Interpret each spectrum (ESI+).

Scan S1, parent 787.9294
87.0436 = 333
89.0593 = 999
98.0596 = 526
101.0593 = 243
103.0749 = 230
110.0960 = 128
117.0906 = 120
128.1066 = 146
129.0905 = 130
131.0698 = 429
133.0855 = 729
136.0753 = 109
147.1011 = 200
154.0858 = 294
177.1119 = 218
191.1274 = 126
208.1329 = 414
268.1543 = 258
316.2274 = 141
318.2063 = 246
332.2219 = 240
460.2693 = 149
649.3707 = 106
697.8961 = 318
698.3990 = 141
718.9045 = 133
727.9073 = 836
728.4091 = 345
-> Losses from the precursor: C2H4O2 to 727.9073. Small ions: 154.0858 C8H12NO2+, 147.1011 C7H15O3+, 136.0753 C8H10NO+, 131.0698 C6H11O3+, 129.0905 C7H13O2+, 128.1066 C7H14NO+, 117.0906 C6H13O2+, 110.0960 C7H12N+, 103.0749 C5H11O2+, 101.0593 C5H9O2+, 98.0596 C5H8NO+, 89.0593 C4H9O2+, 87.0436 C4H7O2+. tR 9.8 min.

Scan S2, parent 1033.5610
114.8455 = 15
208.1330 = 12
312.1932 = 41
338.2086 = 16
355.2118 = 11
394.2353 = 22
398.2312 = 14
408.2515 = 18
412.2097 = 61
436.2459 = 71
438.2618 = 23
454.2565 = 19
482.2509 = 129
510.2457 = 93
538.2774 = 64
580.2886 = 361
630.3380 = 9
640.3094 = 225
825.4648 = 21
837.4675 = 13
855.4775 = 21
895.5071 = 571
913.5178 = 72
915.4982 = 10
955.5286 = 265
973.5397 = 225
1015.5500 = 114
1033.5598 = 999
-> Losses from the precursor: H2O to 1015.5500, C2H4O2 to 973.5397. tR 9.8 min.

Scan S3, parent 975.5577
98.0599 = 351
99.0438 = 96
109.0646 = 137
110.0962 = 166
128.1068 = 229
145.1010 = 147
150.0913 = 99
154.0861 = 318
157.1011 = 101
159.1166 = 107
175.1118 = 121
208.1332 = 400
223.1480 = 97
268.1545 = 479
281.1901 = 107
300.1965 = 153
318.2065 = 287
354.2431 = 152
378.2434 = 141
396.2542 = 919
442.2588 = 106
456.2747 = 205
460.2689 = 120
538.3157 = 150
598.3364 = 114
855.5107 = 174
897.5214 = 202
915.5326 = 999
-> Small ions: 159.1166 C12H15+, 157.1011 C12H13+, 154.0861 C8H12NO2+, 150.0913 C9H12NO+, 145.1010 C11H13+, 128.1068 C7H14NO+, 110.0962 C7H12N+, 109.0646 C7H9O+, 99.0438 C5H7O2+, 98.0599 C5H8NO+. tR 9.8 min.

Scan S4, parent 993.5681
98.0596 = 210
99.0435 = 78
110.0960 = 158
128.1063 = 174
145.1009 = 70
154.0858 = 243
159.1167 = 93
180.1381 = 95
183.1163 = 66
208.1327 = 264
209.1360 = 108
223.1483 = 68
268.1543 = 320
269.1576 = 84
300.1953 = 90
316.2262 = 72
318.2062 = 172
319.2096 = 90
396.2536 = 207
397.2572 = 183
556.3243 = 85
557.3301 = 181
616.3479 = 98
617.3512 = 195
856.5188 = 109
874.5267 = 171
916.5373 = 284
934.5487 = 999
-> Small ions: 159.1167 C12H15+, 154.0858 C8H12NO2+, 145.1009 C11H13+, 110.0960 C7H12N+, 99.0435 C5H7O2+, 98.0596 C5H8NO+. tR 9.8 min.

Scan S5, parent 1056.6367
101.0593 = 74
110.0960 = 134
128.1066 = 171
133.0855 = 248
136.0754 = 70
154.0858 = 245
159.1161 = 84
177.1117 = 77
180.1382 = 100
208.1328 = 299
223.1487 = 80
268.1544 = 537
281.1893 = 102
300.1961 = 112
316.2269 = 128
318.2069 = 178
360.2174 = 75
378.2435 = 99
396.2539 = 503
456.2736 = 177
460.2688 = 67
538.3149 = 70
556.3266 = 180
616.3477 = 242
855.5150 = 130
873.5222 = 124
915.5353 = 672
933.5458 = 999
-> Small ions: 154.0858 C8H12NO2+, 136.0754 C8H10NO+, 128.1066 C7H14NO+, 110.0960 C7H12N+, 101.0593 C5H9O2+. tR 9.8 min.

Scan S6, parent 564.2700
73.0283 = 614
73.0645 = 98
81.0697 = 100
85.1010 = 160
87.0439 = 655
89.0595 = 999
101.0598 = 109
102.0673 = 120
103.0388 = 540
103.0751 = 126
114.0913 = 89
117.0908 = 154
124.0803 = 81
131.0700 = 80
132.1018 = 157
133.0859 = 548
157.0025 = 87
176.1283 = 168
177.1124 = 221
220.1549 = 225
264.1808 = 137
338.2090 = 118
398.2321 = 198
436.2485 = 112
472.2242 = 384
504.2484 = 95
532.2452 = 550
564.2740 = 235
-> Small ions: 132.1018 C6H14NO2+, 131.0700 C6H11O3+, 117.0908 C6H13O2+, 114.0913 C6H12NO+, 103.0751 C5H11O2+, 103.0388 C4H7O3+, 101.0598 C5H9O2+, 89.0595 C4H9O2+, 87.0439 C4H7O2+, 85.1010 C6H13+, 81.0697 C6H9+, 73.0645 C4H9O+, 73.0283 C3H5O2+. tR 9.9 min.

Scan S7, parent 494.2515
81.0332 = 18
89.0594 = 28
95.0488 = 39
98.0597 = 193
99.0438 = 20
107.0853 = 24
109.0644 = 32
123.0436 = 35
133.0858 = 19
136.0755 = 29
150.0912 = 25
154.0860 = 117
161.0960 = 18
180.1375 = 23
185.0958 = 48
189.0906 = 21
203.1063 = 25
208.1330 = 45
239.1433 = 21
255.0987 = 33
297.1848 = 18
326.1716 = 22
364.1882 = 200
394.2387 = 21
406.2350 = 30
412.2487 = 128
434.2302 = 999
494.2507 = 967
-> Losses from the precursor: C2H4O2 to 434.2302. Small ions: 154.0860 C8H12NO2+, 98.0597 C5H8NO+. Formula candidates: C27H37NNaO6+ (97% of fragment height). tR 10.0 min.

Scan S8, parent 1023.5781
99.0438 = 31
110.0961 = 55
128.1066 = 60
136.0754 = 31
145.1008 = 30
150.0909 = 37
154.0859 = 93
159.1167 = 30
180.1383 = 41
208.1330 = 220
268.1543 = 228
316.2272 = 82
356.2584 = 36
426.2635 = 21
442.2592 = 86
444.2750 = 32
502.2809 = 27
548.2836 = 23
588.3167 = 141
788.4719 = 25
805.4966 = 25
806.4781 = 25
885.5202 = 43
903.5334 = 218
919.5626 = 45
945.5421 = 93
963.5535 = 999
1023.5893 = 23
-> Losses from the precursor: C2H4O2 to 963.5535. Small ions: 154.0859 C8H12NO2+, 128.1066 C7H14NO+, 110.0961 C7H12N+. tR 10.0 min.

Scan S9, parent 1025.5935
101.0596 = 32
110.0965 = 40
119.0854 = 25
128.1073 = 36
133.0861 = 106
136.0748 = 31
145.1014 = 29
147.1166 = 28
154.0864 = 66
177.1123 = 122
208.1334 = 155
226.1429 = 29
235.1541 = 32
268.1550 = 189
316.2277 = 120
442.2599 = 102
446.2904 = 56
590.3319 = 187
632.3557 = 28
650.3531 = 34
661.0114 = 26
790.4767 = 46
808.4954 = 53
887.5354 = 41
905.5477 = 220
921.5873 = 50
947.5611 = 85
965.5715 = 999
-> Losses from the precursor: C2H4O2 to 965.5715. Small ions: 154.0864 C8H12NO2+. tR 10.1 min.

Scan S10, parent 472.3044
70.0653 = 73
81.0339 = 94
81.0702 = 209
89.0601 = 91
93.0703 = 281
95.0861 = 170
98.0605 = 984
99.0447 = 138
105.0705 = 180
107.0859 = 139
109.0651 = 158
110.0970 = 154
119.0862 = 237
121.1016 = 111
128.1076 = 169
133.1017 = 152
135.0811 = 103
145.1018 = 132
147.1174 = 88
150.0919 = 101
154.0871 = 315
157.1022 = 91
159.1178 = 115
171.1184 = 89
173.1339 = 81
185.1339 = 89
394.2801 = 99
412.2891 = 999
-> Best ion formula, uncertain: C21H47NO8P+. Another ion of the same compound would help confirm this. Confidence 0.62. tR 10.2 min.
Annotated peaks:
150.0919 C9H12NO+
147.1174 C11H15+
145.1018 C11H13+
135.0811 C9H11O+
128.1076 C7H14NO+
121.1016 C9H13+
119.0862 C9H11+
110.0970 C7H12N+
109.0651 C7H9O+
107.0859 C8H11+
105.0705 C8H9+
99.0447 C5H7O2+
98.0605 C5H8NO+
95.0861 C7H11+
93.0703 C7H9+
89.0601 C4H9O2+
81.0702 C6H9+
81.0339 C5H5O+
70.0653 C4H8N+

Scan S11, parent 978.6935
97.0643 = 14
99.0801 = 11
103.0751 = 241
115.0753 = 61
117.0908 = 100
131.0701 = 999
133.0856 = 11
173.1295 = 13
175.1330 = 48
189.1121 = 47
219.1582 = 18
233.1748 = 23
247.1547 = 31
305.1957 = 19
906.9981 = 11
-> Small ions: 131.0701 C6H11O3+, 117.0908 C6H13O2+, 115.0753 C6H11O2+, 103.0751 C5H11O2+. tR 10.5 min.

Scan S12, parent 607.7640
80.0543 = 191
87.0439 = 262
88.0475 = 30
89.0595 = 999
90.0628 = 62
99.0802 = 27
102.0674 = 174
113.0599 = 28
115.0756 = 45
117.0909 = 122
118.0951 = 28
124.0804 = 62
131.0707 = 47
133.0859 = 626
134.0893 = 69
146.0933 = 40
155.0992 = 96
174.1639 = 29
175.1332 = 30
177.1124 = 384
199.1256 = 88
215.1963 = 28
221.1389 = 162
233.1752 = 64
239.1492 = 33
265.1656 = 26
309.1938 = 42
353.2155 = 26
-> Small ions: 117.0909 C6H13O2+, 89.0595 C4H9O2+, 87.0439 C4H7O2+. tR 10.7 min.

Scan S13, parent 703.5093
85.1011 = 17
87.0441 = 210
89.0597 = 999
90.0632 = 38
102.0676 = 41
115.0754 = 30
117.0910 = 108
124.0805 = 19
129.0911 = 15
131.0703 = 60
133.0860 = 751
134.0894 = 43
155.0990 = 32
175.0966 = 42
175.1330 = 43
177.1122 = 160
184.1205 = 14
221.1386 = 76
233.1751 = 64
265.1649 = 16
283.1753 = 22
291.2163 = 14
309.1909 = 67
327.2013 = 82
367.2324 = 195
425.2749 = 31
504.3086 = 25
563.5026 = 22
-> Small ions: 131.0703 C6H11O3+, 117.0910 C6H13O2+, 89.0597 C4H9O2+, 87.0441 C4H7O2+. tR 10.8 min.

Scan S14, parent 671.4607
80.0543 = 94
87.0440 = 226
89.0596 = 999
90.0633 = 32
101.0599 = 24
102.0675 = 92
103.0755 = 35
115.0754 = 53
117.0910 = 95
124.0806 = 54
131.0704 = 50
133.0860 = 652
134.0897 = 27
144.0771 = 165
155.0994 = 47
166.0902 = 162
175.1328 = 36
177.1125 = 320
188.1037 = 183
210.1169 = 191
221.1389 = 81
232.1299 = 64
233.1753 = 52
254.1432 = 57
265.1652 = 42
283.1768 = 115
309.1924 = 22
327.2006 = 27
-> Small ions: 144.0771 C5H10N3O2+, 117.0910 C6H13O2+, 115.0754 C6H11O2+, 89.0596 C4H9O2+, 87.0440 C4H7O2+. tR 11.4 min.

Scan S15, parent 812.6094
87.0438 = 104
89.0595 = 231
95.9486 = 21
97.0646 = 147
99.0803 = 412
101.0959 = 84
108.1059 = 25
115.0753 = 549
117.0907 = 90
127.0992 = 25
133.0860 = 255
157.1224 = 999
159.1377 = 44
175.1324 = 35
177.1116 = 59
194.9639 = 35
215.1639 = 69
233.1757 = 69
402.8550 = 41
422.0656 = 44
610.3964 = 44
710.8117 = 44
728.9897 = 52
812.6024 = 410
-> Small ions: 157.1224 C9H17O2+, 117.0907 C6H13O2+, 115.0753 C6H11O2+, 101.0959 C6H13O+, 99.0803 C6H11O+, 97.0646 C6H9O+, 89.0595 C4H9O2+, 87.0438 C4H7O2+. tR 11.5 min.

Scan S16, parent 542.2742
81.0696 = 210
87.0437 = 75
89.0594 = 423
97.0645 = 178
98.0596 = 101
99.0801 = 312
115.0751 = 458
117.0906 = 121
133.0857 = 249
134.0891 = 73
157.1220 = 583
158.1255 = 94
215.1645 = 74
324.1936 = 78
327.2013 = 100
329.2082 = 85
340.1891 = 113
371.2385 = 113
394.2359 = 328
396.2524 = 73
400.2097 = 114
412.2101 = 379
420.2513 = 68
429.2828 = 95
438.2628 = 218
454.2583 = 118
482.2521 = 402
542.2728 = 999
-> Losses from the precursor: C2H4O2 to 482.2521. Small ions: 157.1220 C9H17O2+, 117.0906 C6H13O2+, 115.0751 C6H11O2+, 99.0801 C6H11O+, 98.0596 C5H8NO+, 97.0645 C6H9O+, 89.0594 C4H9O2+, 87.0437 C4H7O2+, 81.0696 C6H9+. tR 11.6 min.

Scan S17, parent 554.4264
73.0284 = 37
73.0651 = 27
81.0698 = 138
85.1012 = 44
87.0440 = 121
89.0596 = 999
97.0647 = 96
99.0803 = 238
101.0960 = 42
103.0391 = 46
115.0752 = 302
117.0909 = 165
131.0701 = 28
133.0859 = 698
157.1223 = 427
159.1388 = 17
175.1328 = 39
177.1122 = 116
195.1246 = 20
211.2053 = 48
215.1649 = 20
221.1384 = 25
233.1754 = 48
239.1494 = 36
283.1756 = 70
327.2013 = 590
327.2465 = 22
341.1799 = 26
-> Best ion formula, uncertain: C28H60NO9+. Confidence 0.80. tR 11.7 min.
Annotated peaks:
327.2013 C14H31O8+
283.1756 C12H27O7+
233.1754 C12H25O4+
211.2053 C14H27O+
177.1122 C8H17O4+
157.1223 C9H17O2+
117.0909 C6H13O2+
115.0752 C6H11O2+
103.0391 C4H7O3+
101.0960 C6H13O+
99.0803 C6H11O+
97.0647 C6H9O+
89.0596 C4H9O2+
87.0440 C4H7O2+
85.1012 C6H13+
81.0698 C6H9+

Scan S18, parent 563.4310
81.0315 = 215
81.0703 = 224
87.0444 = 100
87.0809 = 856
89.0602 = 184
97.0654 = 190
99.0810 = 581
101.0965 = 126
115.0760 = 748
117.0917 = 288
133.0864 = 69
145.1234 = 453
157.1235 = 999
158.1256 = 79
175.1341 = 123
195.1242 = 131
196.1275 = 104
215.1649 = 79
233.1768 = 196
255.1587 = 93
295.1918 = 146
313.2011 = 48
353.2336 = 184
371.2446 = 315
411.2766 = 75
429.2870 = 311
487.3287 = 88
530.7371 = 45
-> Best ion formula, uncertain: C34H59O6+. Confidence 0.59. tR 11.8 min.
Annotated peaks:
313.2011 C17H29O5+
255.1587 C14H23O4+
215.1649 C12H23O3+
117.0917 C6H13O2+
115.0760 C6H11O2+
101.0965 C6H13O+
99.0810 C6H11O+
97.0654 C6H9O+
87.0809 C5H11O+
87.0444 C4H7O2+
81.0703 C6H9+

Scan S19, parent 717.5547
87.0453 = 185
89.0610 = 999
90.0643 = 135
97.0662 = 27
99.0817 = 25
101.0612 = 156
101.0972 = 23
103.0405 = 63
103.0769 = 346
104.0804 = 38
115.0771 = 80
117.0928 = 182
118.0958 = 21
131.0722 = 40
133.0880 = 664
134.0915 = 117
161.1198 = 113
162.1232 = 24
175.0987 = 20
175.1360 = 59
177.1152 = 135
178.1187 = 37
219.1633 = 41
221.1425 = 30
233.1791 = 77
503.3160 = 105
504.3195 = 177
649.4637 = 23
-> Best ion formula, uncertain: C36H78NO12+. What was isolated is the M+1 isotope of that ion. tR 11.9 min.

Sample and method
Species: Burkholderia
Instrument: Orbitrap ID-X
Extract: XAD resin
Method: Orbitrap ID-X LC-MS/MS
Medium: M9
Study: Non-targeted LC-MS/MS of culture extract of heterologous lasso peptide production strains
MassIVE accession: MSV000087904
